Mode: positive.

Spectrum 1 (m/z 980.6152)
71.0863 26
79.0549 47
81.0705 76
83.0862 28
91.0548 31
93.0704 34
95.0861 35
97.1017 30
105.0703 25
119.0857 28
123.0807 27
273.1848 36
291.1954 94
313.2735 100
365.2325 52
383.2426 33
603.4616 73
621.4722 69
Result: Small ions: 123.0807 C8H11O+, 119.0857 C9H11+, 105.0703 C8H9+, 97.1017 C7H13+, 95.0861 C7H11+, 93.0704 C7H9+, 91.0548 C7H7+, 83.0862 C6H11+. No confident formula. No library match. Energy setting: 27.5.

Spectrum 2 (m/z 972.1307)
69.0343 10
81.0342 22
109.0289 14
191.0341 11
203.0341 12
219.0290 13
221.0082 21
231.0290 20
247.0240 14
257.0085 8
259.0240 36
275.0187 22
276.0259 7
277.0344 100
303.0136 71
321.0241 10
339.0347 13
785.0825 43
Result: Tentatively O=C(O)CC1C(=O)Oc2c(O)c(O)cc3c2C1C(O)C(=O)OC1C2COC(=O)c4cc(O)c(O)c(O)c4-c4c(cc(O)c(O)c4O)C(=O)OC1C(OC3=O)C(OC(=O)c1cc(O)c(O)c(O)c1)O2 or a related isomer (C41H30O27, [M+NH4]+). Class: Tannins. Energy setting: 27.5.
Structure candidates for C41H30O27 [M+NH4]+, most likely first: Chebulagic acid, O=C(O)CC1C(=O)OC2C3COC(=O)c4cc(O)c(O)c(O)c4-c4c(cc(O)c(O)c4O)C(=O)OC2C(OC(=O)c2cc(O)c(O)c4c2C1C(O)C(=O)O4)C(OC(=O)c1cc(O)c(O)c(O)c1)O3: 0.30 | O=COCC1C(=O)OC2C3COC(=O)c4cc(O)c(O)c(O)c4-c4c(cc(O)c(O)c4O)C(=O)OC2C(OC(=O)c2cc(O)c(O)c4c2C1C(O)C(=O)O4)C(OC(=O)c1cc(O)c(O)c(O)c1)O3: 0.07 | O=C(O)CC1C(=O)OC2C3COC(=O)c4cc(c(O)c(O)c4O)-c4c(cc(O)c(O)c4O)C(=O)OC2C(OC(=O)c2cc(O)c(O)c4c2C1C(O)C(=O)O4)C(OC(=O)c1cc(O)c(O)c(O)c1)O3: 0.07 | O=C(O)CC1C(=O)OC2C3COC(=O)c4cc(O)c(O)c(O)c4-c4c(cc(O)c(O)c4O)C(=O)OC2C(OC(=O)c2cc(O)c(O)c4c2C1C(C(=O)O)O4)C(OC(=O)c1cc(O)c(O)c(O)c1)O3: 0.07 | O=C(O)CC1C(=O)Oc2c(O)c(O)cc3c2C1C(O)C(=O)OC1C2COC(=O)c4cc(O)c(O)c(O)c4-c4c(cc(O)c(O)c4O)C(=O)OC1C(OC3=O)C(OC(=O)c1cc(O)c(O)c(O)c1)O2: 0.07 | other: 0.42
Peak formulas, by exact mass: 785.0825: C34H25O22+ | 339.0347: C14H11O10+ | 321.0241: C14H9O9+ | 277.0344: C13H9O7+ | 275.0187: C13H7O7+ | 259.0240: C13H7O6+ | 247.0240: C12H7O6+ | 231.0290: C12H7O5+ | 219.0290: C11H7O5+ | 203.0341: C11H7O4+ | 191.0341: C10H7O4+ | 109.0289: C6H5O2+ | 81.0342: C5H5O+ | 69.0343: C4H5O+

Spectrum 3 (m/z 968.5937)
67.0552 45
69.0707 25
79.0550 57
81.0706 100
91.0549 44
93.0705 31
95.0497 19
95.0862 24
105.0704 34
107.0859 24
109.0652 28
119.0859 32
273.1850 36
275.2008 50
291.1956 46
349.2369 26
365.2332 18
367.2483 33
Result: Tentative composition C51H86NO16+. Energy setting: 27.5.
Peak formulas, by exact mass: 367.2483: C21H35O5+ | 365.2332: C21H33O5+ | 349.2369: C21H33O4+ | 291.1956: C18H27O3+ | 275.2008: C18H27O2+ | 273.1850: C18H25O2+ | 119.0859: C9H11+ | 109.0652: C7H9O+ | 107.0859: C8H11+ | 105.0704: C8H9+ | 95.0862: C7H11+ | 95.0497: C6H7O+ | 93.0705: C7H9+ | 91.0549: C7H7+ | 81.0706: C6H9+ | 79.0550: C6H7+ | 69.0707: C5H9+ | 67.0552: C5H7+

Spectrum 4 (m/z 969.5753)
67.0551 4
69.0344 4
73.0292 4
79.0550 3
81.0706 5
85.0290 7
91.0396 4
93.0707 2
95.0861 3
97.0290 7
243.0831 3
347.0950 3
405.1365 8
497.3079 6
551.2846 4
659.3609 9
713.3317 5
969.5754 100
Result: Ion C49H86NaO17+, likely [M+Na]+ of C49H86O17; structure open. Energy setting: 27.5.
Peak formulas, by exact mass: 969.5754: C49H86NaO17+ precursor | 659.3609: C31H56NaO13+ | 497.3079: C25H46NaO8+ | 405.1365: C15H26NaO11+ | 347.0950: C12H20NaO10+ | 97.0290: C5H5O2+ | 95.0861: C7H11+ | 93.0707: C7H9+ | 91.0396: C3H7O3+ | 85.0290: C4H5O2+ | 81.0706: C6H9+ | 79.0550: C6H7+ | 73.0292: C3H5O2+ | 69.0344: C4H5O+ | 67.0551: C5H7+

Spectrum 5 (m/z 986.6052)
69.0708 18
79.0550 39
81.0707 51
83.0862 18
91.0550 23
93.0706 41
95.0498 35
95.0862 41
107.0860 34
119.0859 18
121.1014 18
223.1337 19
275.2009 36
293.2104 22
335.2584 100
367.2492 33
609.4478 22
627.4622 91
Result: Small ions: 121.1014 C9H13+, 119.0859 C9H11+, 107.0860 C8H11+, 95.0862 C7H11+, 95.0498 C6H7O+. No confident formula. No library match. Energy setting: 27.5.

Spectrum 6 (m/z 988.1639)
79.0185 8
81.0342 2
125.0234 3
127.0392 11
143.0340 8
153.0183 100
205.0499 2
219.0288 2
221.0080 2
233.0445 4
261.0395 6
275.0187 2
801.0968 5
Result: Small ions: 143.0340 C6H7O4+, 127.0392 C6H7O3+. No confident formula. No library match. Energy setting: 27.5.

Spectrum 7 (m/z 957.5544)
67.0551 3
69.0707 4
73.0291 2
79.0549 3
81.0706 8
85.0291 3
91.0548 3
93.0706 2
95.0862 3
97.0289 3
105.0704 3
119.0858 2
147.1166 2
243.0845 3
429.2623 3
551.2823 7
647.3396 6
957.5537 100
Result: Small ions: 147.1166 C11H15+, 119.0858 C9H11+, 105.0704 C8H9+, 97.0289 C5H5O2+, 91.0548 C7H7+. No confident formula. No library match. Energy setting: 27.5.

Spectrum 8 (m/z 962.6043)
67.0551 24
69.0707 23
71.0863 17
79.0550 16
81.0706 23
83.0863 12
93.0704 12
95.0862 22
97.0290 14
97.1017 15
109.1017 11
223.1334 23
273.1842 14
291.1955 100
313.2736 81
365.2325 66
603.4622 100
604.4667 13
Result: Tentative composition C49H88NO17+. Energy setting: 27.5.
Peak formulas, by exact mass: 603.4622: C37H63O6+ | 365.2325: C21H33O5+ | 313.2736: C19H37O3+ | 291.1955: C18H27O3+ | 223.1334: C13H19O3+ | 109.1017: C8H13+ | 97.1017: C7H13+ | 97.0290: C5H5O2+ | 95.0862: C7H11+ | 93.0704: C7H9+ | 83.0863: C6H11+ | 81.0706: C6H9+ | 79.0550: C6H7+ | 71.0863: C5H11+ | 69.0707: C5H9+ | 67.0551: C5H7+

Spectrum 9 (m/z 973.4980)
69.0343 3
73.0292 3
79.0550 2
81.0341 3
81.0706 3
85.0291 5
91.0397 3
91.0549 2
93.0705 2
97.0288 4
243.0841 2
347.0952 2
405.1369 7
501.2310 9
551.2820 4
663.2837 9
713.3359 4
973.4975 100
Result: Tentative composition C46H78NaO20+. Energy setting: 27.5.
Peak formulas, by exact mass: 973.4975: C46H78NaO20+ precursor | 713.3359: C33H54NaO15+ | 663.2837: C28H48NaO16+ | 551.2820: C27H44NaO10+ | 501.2310: C22H38NaO11+ | 405.1369: C15H26NaO11+ | 347.0952: C12H20NaO10+ | 243.0841: C9H16NaO6+ | 97.0288: C5H5O2+ | 93.0705: C7H9+ | 91.0549: C7H7+ | 91.0397: C3H7O3+ | 85.0291: C4H5O2+ | 81.0706: C6H9+ | 81.0341: C5H5O+ | 79.0550: C6H7+ | 73.0292: C3H5O2+ | 69.0343: C4H5O+

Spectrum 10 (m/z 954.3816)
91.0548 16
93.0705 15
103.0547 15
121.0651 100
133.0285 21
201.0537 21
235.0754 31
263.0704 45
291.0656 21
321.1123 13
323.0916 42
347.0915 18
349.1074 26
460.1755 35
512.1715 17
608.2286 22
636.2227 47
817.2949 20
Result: Small ions: 121.0651 C8H9O+, 103.0547 C8H7+, 93.0705 C7H9+, 91.0548 C7H7+. No confident formula. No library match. Energy setting: 27.5.

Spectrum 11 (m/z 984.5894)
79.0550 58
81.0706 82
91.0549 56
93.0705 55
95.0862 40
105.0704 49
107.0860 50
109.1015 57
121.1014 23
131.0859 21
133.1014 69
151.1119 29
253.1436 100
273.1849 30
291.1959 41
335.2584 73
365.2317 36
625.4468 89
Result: Small ions: 151.1119 C10H15O+, 133.1014 C10H13+, 131.0859 C10H11+, 121.1014 C9H13+, 109.1015 C8H13+, 107.0860 C8H11+, 105.0704 C8H9+, 95.0862 C7H11+, 93.0705 C7H9+. No confident formula. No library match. Energy setting: 27.5.

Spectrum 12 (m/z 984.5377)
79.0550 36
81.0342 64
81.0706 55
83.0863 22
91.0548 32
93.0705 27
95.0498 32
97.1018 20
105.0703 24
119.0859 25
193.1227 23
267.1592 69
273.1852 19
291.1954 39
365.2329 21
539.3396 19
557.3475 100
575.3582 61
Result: Small ions: 119.0859 C9H11+, 105.0703 C8H9+, 97.1018 C7H13+, 95.0498 C6H7O+, 93.0705 C7H9+, 91.0548 C7H7+. No confident formula. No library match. Energy setting: 27.5.

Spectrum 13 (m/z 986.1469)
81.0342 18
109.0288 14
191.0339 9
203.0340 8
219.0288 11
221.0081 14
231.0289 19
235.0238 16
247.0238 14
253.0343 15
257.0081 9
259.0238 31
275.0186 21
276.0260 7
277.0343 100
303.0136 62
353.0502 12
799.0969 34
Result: Tentatively COC(=O)CC1C(=O)OC2C3COC(=O)c4cc(O)c(O)c(O)c4-c4c(cc(O)c(O)c4O)C(=O)OC2C(OC(=O)c2cc(O)c(O)c4c2C1C(O)C(=O)O4)C(OC(=O)c1cc(O)c(O)c(O)c1)O3 or a related isomer (C42H32O27, [M+NH4]+). Class: Tannins. Energy setting: 27.5.
Structure candidates for C42H32O27 [M+NH4]+, most likely first: COC(=O)CC1C(=O)OC2C3COC(=O)c4cc(O)c(O)c(O)c4-c4c(cc(O)c(O)c4O)C(=O)OC2C(OC(=O)c2cc(O)c(O)c4c2C1C(O)C(=O)O4)C(OC(=O)c1cc(O)c(O)c(O)c1)O3: 0.32 | C=C1OC(C(=O)O)C(C(=CC(=O)O)C(=O)OC2C3COC(=O)c4cc(O)c(O)c(O)c4-c4c(cc(O)c(O)c4O)C(=O)OC2C(O)C(OC(=O)c2cc(O)c(O)c(O)c2)O3)c2c1cc(O)c(O)c2O: 0.06 | O=COCC1C(=O)OC2C3COC(=O)c4cc(O)c(O)c(O)c4-c4c(cc(O)c(O)c4O)C(=O)COC2C(OC(=O)c2cc(O)c(O)c4c2C1C(O)C(=O)O4)C(OC(=O)c1cc(O)c(O)c(O)c1)O3: 0.04 | other: 0.58
Peak formulas, by exact mass: 353.0502: C15H13O10+ | 277.0343: C13H9O7+ | 275.0186: C13H7O7+ | 259.0238: C13H7O6+ | 253.0343: C11H9O7+ | 247.0238: C12H7O6+ | 235.0238: C11H7O6+ | 231.0289: C12H7O5+ | 219.0288: C11H7O5+ | 203.0340: C11H7O4+ | 191.0339: C10H7O4+ | 109.0288: C6H5O2+ | 81.0342: C5H5O+

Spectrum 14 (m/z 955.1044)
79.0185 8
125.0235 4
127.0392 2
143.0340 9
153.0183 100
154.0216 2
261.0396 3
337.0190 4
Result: Tentatively terchebin, O=C1OC2C(COC(=O)c3cc(O)c(O)c(O)c3)OC(OC(=O)c3cc(O)c(O)c(O)c3)C(OC(=O)c3cc(O)c(O)c4c3C3C1=CC(=O)C(O)(O)C3(O)O4)C2OC(=O)c1cc(O)c(O)c(O)c1 or a related isomer (C41H30O27, [M+H]+). Class: Tannins. Energy setting: 27.5.
Structure candidates for C41H30O27 [M+H]+, most likely first: terchebin, O=C1OC2C(COC(=O)c3cc(O)c(O)c(O)c3)OC(OC(=O)c3cc(O)c(O)c(O)c3)C(OC(=O)c3cc(O)c(O)c4c3C3C1=CC(=O)C(O)(O)C3(O)O4)C2OC(=O)c1cc(O)c(O)c(O)c1: 0.34 | other: 0.66
Peak formulas, by exact mass: 153.0183: C7H5O4+ | 143.0340: C6H7O4+ | 79.0185: C5H3O+

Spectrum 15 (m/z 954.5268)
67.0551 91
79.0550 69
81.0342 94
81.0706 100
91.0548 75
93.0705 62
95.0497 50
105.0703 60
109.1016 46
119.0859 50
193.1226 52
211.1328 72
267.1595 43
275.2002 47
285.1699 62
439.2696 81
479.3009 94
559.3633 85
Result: Small ions: 119.0859 C9H11+, 109.1016 C8H13+, 105.0703 C8H9+, 95.0497 C6H7O+, 93.0705 C7H9+, 91.0548 C7H7+. No confident formula. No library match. Energy setting: 27.5.

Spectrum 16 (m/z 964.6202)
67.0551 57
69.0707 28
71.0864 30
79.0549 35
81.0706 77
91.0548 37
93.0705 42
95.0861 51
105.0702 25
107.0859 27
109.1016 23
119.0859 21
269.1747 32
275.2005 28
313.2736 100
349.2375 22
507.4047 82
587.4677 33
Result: Small ions: 119.0859 C9H11+, 109.1016 C8H13+, 107.0859 C8H11+, 105.0702 C8H9+, 95.0861 C7H11+, 93.0705 C7H9+, 91.0548 C7H7+. No confident formula. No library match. Energy setting: 27.5.

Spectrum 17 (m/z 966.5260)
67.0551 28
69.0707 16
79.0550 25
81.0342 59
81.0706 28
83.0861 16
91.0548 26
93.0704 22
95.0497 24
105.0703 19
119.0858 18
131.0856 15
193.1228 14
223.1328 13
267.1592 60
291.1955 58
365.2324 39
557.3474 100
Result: Small ions: 131.0856 C10H11+, 119.0858 C9H11+, 105.0703 C8H9+, 95.0497 C6H7O+, 93.0704 C7H9+, 91.0548 C7H7+, 83.0861 C6H11+. No confident formula. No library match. Energy setting: 27.5.

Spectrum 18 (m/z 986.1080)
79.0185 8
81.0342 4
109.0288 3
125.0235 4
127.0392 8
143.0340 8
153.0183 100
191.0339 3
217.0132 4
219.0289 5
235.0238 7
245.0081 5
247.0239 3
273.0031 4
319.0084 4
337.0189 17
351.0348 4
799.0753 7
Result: Small ions: 143.0340 C6H7O4+, 127.0392 C6H7O3+. No confident formula. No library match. Energy setting: 27.5.

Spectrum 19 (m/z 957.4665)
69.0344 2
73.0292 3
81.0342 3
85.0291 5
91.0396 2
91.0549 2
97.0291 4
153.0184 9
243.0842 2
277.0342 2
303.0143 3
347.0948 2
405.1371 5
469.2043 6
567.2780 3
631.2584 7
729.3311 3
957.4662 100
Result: Ion C45H74NaO20+, likely [M+Na]+ of C45H74O20; structure open. Class: Steroids and steroid derivatives. Energy setting: 27.5.
Peak formulas, by exact mass: 957.4662: C45H74NaO20+ precursor | 729.3311: C33H54NaO16+ | 631.2584: C27H44NaO15+ | 567.2780: C27H44NaO11+ | 469.2043: C21H34NaO10+ | 405.1371: C15H26NaO11+ | 347.0948: C12H20NaO10+ | 277.0342: C13H9O7+ | 243.0842: C9H16NaO6+ | 153.0184: C7H5O4+ | 97.0291: C5H5O2+ | 91.0549: C7H7+ | 91.0396: C3H7O3+ | 85.0291: C4H5O2+ | 81.0342: C5H5O+ | 73.0292: C3H5O2+ | 69.0344: C4H5O+

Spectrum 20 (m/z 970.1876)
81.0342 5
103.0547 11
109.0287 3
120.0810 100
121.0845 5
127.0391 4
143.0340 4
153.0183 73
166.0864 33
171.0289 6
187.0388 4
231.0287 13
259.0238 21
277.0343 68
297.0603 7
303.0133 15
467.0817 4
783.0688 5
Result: Small ions: 171.0289 C7H7O5+, 120.0810 C8H10N+, 103.0547 C8H7+. No confident formula. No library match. Energy setting: 27.5.

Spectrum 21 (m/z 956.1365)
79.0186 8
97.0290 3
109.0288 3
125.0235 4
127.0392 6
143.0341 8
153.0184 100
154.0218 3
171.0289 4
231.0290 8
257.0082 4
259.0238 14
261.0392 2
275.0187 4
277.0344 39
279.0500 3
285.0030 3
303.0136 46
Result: Tentatively Tellimagrandin II, O=C(OC1OC2COC(=O)c3cc(O)c(O)c(O)c3-c3c(cc(O)c(O)c3O)C(=O)OC2C(OC(=O)c2cc(O)c(O)c(O)c2)C1OC(=O)c1cc(O)c(O)c(O)c1)c1cc(O)c(O)c(O)c1 or a related isomer (C41H30O26, [M+NH4]+). Class: Tannins. Energy setting: 27.5.
Structure candidates for C41H30O26 [M+NH4]+, most likely first: Tellimagrandin II, O=C(OC1OC2COC(=O)c3cc(O)c(O)c(O)c3-c3c(cc(O)c(O)c3O)C(=O)OC2C(OC(=O)c2cc(O)c(O)c(O)c2)C1OC(=O)c1cc(O)c(O)c(O)c1)c1cc(O)c(O)c(O)c1: 0.33 | Nupharin A, O=C(OCC1OC(OC(=O)c2cc(O)c(O)c(O)c2)C(OC(=O)c2cc(O)c(O)c(O)c2)C2OC(=O)c3cc(O)c(O)c(O)c3-c3c(cc(O)c(O)c3O)C(=O)OC12)c1cc(O)c(O)c(O)c1: 0.17 | Punicafolin, O=C(OC1OC2COC(=O)c3cc(O)c(O)c(O)c3-c3c(cc(O)c(O)c3O)C(=O)OC(C2OC(=O)c2cc(O)c(O)c(O)c2)C1OC(=O)c1cc(O)c(O)c(O)c1)c1cc(O)c(O)c(O)c1: 0.05 | O=C1C(O)=CC2C(=O)OC3C(OC(=O)c4cc(O)c(O)c(O)c4)OC(COC(=O)c4cc(O)c(O)c(O)c4)C(OC(=O)c4cc(O)c(O)c(O)c4C2=C1O)C3OC(=O)c1cc(O)c(O)c(O)c1: 0.04 | other: 0.41
Peak formulas, by exact mass: 277.0344: C13H9O7+ | 275.0187: C13H7O7+ | 259.0238: C13H7O6+ | 231.0290: C12H7O5+ | 153.0184: C7H5O4+ | 143.0341: C6H7O4+ | 127.0392: C6H7O3+ | 79.0186: C5H3O+

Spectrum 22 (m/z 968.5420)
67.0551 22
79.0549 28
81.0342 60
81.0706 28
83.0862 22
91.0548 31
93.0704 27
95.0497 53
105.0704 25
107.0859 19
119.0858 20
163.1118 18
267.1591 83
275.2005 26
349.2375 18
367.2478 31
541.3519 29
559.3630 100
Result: Small ions: 163.1118 C11H15O+, 119.0858 C9H11+, 107.0859 C8H11+, 105.0704 C8H9+, 95.0497 C6H7O+, 93.0704 C7H9+, 91.0548 C7H7+. No confident formula. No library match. Energy setting: 27.5.

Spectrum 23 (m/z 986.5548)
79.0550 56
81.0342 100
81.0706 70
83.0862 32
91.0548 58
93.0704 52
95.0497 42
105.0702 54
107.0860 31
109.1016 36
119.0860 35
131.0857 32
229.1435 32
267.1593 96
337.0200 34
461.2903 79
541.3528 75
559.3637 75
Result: Small ions: 131.0857 C10H11+, 119.0860 C9H11+, 109.1016 C8H13+, 107.0860 C8H11+, 105.0702 C8H9+, 95.0497 C6H7O+, 93.0704 C7H9+, 91.0548 C7H7+. No confident formula. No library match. Energy setting: 27.5.

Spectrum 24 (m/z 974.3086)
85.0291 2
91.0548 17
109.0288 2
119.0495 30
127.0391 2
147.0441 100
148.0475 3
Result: Ion C49H52NO20+, likely [M+NH4]+ of C49H48O20; structure open. Energy setting: 27.5.
Peak formulas, by exact mass: 147.0441: C9H7O2+ | 119.0495: C8H7O+ | 91.0548: C7H7+

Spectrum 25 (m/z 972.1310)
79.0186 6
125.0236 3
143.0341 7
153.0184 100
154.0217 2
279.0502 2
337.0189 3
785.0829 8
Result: Ion C41H34NO27+, likely [M+NH4]+ of C41H30O27; structure open. Class: Tannins. Energy setting: 27.5.
Peak formulas, by exact mass: 785.0829: C34H25O22+ | 153.0184: C7H5O4+ | 143.0341: C6H7O4+ | 79.0186: C5H3O+

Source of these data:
Species named by the depositors: Persicaria chinensis
Acquired on: Q Exactive
Data set: Reference metabolome of Persicaria chinensis, several tissues, redundant spectra removed
